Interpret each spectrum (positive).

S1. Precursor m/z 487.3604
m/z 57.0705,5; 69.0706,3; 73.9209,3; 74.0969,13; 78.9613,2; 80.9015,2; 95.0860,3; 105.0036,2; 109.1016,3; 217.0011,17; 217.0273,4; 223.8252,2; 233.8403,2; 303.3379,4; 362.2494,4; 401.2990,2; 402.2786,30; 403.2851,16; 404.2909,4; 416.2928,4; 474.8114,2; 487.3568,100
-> Low-mass fragments fit 109.1016 C8H13+, 95.0860 C7H11+, 74.0969 C4H12N+. Formula: undetermined. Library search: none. RT = 11.5 min

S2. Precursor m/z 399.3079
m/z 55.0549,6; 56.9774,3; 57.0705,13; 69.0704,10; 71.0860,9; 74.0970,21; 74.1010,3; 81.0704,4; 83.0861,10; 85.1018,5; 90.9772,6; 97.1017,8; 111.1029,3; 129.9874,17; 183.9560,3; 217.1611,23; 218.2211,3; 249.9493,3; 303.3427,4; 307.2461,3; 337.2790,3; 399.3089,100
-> Low-mass fragments fit 97.1017 C7H13+, 83.0861 C6H11+, 81.0704 C6H9+, 71.0860 C5H11+, 69.0704 C5H9+. Formula: undetermined. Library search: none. RT = 11.5 min

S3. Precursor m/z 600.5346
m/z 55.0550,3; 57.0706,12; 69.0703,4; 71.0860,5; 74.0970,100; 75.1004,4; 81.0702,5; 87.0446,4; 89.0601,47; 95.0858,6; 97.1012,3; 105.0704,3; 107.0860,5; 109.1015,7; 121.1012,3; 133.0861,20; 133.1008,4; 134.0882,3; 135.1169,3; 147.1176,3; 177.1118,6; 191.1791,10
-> Low-mass fragments fit 109.1015 C8H13+, 107.0860 C8H11+, 95.0858 C7H11+, 89.0601 C4H9O2+, 81.0702 C6H9+, 74.0970 C4H12N+, 71.0860 C5H11+. Commonly read as 89.0601 (polyethylene glycol unit), though other structures fit. Formula: undetermined. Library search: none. RT = 11.5 min

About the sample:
Source given for the study: environmental samples
Instrument: Q Exactive HF
Preparation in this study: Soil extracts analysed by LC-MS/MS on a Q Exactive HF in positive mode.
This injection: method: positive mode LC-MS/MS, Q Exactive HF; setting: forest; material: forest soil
Study: Tuebingen Forest Soil Meta-Metabolome
MassIVE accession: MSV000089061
